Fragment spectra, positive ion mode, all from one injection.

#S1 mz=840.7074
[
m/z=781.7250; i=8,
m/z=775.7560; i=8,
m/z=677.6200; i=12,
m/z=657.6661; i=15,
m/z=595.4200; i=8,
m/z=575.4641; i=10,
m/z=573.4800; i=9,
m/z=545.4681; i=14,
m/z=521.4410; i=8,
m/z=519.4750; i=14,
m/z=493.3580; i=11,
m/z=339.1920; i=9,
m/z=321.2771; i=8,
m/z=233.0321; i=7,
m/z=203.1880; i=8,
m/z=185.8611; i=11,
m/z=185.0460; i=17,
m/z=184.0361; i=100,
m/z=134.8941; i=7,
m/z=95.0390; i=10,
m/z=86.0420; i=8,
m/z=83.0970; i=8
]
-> Tentative composition C53H94NO6+. Retention time: 37.3 min.
Peaks: 677.6200 C47H81O2+; 575.4641 C36H63O5+; 519.4750 C34H63O3+; 321.2771 C21H37O2+; 185.0460 C11H7NO2+•; 184.0361 C8H8O5+•

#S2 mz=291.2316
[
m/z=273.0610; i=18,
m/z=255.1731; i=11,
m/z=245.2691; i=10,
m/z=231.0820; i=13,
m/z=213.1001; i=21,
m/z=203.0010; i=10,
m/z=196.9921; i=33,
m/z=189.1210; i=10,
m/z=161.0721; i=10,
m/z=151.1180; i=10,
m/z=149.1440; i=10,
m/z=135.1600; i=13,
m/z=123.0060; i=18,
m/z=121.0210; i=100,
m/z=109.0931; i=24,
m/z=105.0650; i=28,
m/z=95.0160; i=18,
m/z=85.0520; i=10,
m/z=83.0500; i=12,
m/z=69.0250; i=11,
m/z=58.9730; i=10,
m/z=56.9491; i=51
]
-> Unknown. Retention time: 37.3 min.

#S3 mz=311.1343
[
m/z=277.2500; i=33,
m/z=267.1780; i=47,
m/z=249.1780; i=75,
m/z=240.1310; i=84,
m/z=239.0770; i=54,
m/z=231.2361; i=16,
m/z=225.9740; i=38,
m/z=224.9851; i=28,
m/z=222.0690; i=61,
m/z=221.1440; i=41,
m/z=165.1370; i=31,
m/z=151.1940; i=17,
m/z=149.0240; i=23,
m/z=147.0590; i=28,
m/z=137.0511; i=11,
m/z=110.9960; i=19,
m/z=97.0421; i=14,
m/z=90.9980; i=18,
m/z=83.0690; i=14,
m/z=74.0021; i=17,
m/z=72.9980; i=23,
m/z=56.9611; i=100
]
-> Reads as siloxane background ion. A better scan would help confirm this. Retention time: 37.3 min.

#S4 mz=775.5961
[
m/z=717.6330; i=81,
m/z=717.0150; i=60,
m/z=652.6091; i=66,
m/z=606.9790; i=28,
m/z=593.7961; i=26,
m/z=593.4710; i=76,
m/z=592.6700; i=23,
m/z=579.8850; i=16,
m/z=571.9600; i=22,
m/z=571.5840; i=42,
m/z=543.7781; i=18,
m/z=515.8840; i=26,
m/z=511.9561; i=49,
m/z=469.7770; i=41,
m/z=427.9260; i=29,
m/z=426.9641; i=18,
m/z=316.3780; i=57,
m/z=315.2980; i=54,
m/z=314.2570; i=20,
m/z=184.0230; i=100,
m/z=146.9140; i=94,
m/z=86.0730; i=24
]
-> Probably PC 34:2, C42H80NO8P, as [M+NH4]+. Much of the strong signal is not assigned to this ion. Retention time: 37.3 min.

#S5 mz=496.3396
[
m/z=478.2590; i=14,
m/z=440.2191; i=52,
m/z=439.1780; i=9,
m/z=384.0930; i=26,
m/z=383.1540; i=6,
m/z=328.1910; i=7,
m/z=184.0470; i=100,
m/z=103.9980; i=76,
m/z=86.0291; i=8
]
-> Tentative composition C24H51NO7P+. Much of the strong signal is not assigned to this ion. Retention time: 37.3 min.

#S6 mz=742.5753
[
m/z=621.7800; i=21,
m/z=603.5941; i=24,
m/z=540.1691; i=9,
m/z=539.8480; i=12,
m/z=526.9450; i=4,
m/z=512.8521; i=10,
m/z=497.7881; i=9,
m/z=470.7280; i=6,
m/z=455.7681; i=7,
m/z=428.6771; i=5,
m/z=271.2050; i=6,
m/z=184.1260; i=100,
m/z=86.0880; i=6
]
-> Tentative composition C42H81NO7P+. Retention time: 37.3 min.

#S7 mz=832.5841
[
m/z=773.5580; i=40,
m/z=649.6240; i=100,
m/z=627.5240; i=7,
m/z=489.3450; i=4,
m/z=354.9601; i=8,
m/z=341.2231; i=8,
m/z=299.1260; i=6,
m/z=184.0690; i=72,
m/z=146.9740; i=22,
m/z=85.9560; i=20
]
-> Tentative composition C48H83NO8P+. Retention time: 37.3 min.

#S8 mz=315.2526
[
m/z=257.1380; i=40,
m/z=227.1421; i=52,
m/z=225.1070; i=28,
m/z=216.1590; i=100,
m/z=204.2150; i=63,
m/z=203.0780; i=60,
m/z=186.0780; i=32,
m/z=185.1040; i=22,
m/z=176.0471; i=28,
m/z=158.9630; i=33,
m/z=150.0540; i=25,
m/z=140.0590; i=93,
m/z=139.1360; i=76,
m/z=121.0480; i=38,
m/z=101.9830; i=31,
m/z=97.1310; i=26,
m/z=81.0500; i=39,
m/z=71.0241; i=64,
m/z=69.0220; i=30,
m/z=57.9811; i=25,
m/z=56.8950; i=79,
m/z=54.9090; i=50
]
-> The ion is C18H35O4+. A better scan would help confirm this. Much of the strong signal is not assigned to this ion. Retention time: 37.3 min.

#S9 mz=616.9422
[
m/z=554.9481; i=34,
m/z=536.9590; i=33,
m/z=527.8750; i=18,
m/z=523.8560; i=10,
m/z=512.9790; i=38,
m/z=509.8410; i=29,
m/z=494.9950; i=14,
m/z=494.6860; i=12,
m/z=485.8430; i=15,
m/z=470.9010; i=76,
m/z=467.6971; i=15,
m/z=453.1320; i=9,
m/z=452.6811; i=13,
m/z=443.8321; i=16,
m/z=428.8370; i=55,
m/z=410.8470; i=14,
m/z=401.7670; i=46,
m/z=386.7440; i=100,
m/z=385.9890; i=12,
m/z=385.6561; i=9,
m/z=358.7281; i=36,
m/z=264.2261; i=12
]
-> Reads as inorganic or metal-containing ion. Retention time: 37.3 min.

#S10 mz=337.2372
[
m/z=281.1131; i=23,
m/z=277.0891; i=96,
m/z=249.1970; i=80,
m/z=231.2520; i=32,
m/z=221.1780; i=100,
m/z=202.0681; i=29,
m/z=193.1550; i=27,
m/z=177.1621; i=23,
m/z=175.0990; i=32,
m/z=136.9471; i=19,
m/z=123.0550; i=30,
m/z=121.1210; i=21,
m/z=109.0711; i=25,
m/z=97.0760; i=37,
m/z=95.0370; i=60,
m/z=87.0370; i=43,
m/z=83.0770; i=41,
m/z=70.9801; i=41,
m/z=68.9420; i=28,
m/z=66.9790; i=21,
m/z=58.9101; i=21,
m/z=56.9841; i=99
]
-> Tentative composition C20H33O4+. Much of the strong signal is not assigned to this ion. Retention time: 37.4 min.

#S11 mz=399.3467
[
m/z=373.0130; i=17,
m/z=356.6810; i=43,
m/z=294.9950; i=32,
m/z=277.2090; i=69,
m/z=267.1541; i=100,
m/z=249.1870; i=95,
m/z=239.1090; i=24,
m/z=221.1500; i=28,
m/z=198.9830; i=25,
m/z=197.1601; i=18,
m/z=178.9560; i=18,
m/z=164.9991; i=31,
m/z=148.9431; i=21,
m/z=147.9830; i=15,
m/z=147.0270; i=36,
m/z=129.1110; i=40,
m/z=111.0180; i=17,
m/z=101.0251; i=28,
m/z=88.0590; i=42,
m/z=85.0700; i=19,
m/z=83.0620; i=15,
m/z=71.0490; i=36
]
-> Not annotated. Retention time: 37.4 min.

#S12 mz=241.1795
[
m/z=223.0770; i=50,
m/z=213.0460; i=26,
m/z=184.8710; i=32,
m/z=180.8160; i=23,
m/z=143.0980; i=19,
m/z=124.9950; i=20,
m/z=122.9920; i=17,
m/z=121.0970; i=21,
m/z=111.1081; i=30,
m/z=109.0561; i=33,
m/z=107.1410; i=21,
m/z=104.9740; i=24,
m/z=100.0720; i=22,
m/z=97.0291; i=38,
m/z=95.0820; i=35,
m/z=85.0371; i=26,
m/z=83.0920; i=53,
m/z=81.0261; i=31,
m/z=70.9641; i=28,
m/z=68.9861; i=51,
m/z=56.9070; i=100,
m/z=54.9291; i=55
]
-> Unknown. Retention time: 37.4 min.

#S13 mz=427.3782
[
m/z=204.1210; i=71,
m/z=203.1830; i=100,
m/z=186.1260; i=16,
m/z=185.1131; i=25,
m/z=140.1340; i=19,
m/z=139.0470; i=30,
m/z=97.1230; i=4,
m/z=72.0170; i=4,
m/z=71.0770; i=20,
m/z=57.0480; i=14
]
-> The ion is C26H51O4+. A better scan would help confirm this. Much of the strong signal is not assigned to this ion. Retention time: 37.4 min.

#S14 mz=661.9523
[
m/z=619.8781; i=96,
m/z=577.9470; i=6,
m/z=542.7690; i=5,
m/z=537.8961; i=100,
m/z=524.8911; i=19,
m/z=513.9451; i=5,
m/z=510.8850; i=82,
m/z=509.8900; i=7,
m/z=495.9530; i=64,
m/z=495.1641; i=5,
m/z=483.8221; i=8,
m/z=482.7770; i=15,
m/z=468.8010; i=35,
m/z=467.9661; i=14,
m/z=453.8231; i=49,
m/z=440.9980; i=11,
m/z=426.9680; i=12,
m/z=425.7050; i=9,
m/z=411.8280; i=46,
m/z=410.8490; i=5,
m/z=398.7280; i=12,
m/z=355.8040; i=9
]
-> Reads as inorganic or metal-containing ion. Retention time: 37.4 min.

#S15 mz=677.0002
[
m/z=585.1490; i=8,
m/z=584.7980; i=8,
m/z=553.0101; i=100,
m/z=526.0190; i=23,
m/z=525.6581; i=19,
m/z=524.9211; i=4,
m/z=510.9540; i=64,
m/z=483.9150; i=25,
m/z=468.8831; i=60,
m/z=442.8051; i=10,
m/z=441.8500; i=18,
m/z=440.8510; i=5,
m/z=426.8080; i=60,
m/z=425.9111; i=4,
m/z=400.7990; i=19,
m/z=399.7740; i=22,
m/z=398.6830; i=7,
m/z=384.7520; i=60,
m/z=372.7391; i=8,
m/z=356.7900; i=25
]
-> Reads as inorganic or metal-containing ion. Retention time: 37.4 min.

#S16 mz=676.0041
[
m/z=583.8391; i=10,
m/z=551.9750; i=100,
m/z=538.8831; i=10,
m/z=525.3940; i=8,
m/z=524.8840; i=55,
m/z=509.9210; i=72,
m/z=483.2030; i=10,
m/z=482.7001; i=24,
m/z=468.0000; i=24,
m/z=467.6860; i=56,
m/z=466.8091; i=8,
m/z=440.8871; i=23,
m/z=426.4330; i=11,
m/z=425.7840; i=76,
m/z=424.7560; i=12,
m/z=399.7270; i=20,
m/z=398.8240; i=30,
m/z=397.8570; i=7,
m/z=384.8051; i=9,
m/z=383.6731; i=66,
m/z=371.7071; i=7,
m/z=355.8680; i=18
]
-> Reads as inorganic or metal-containing ion. Retention time: 37.4 min.

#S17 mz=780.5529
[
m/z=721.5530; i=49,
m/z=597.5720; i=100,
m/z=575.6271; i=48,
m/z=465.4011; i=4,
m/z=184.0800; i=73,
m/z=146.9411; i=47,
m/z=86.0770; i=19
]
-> Tentative composition C42H80NNaO8P+. Another ion of the same compound would help confirm this. Retention time: 37.4 min.

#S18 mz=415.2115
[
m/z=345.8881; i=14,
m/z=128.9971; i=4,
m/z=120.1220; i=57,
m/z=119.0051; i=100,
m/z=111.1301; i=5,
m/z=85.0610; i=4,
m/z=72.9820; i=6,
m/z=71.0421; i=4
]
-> Tentative composition C24H31O6+. Another ion of the same compound would help confirm this. Much of the strong signal is not assigned to this ion. Retention time: 37.4 min.

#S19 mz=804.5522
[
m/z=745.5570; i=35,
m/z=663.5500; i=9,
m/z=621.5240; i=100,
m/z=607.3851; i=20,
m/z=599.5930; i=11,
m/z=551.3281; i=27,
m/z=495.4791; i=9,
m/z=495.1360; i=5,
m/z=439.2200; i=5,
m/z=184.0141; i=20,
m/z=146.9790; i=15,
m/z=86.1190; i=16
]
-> Tentative composition C44H80NNaO8P+. A better scan would help confirm this. Retention time: 37.4 min.

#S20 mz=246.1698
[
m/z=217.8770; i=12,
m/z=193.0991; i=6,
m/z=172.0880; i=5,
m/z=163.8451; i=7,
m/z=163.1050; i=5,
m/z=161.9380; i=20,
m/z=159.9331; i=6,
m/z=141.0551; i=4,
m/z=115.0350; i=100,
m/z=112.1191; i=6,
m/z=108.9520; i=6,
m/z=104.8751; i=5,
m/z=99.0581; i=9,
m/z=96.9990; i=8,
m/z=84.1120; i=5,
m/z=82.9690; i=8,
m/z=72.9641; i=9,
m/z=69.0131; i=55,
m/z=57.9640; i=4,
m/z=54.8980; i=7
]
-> Tentative composition C12H24NO4+. Much of the strong signal is not assigned to this ion. Retention time: 37.4 min.

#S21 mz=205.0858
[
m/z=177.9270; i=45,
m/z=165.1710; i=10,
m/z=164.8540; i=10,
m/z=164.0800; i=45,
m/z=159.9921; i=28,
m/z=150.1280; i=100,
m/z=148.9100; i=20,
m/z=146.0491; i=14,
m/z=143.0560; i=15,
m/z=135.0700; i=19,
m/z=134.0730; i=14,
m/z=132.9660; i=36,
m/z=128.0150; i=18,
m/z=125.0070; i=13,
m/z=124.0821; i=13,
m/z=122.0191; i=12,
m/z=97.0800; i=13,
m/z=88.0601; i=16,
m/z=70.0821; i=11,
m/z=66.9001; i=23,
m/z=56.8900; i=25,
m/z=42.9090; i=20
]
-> Not annotated. Retention time: 37.4 min.

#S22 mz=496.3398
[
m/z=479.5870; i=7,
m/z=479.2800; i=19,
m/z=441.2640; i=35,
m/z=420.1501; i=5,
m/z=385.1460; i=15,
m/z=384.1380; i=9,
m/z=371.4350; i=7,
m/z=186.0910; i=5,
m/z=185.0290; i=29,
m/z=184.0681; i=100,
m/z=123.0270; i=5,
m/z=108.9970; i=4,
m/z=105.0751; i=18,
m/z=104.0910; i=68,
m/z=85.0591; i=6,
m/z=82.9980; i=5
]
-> Tentative composition C24H51NO7P+. Much of the strong signal is not assigned to this ion. Retention time: 37.4 min.

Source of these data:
Organism: Homo sapiens
MS platform: Orbitrap Eclipse
Preparation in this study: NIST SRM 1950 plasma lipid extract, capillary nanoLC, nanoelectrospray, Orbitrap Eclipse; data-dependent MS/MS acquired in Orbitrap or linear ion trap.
Method: MS/MS in quadrupole linear ion trap
Material: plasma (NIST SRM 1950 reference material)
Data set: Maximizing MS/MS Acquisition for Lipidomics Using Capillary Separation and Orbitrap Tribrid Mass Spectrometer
